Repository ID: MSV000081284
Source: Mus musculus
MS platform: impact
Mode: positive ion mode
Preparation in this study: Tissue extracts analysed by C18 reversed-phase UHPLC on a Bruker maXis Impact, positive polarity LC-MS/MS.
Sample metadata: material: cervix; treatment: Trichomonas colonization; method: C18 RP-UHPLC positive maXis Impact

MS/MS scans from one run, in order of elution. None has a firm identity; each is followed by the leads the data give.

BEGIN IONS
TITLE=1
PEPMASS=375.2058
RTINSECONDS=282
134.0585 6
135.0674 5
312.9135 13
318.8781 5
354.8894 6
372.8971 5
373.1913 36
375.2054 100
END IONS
Ion formula probably C24H27N2O2+. A better scan would help confirm this.

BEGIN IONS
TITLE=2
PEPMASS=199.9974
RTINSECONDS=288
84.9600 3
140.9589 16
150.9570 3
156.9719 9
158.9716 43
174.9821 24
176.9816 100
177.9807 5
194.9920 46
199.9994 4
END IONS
Reads as inorganic or metal-containing ion. Estimated probability 0.80.

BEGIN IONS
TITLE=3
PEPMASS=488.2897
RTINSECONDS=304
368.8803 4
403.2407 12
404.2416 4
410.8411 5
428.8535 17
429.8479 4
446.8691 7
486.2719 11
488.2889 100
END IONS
Ion formula probably C28H39N3NaO3+. A better scan would help confirm this.
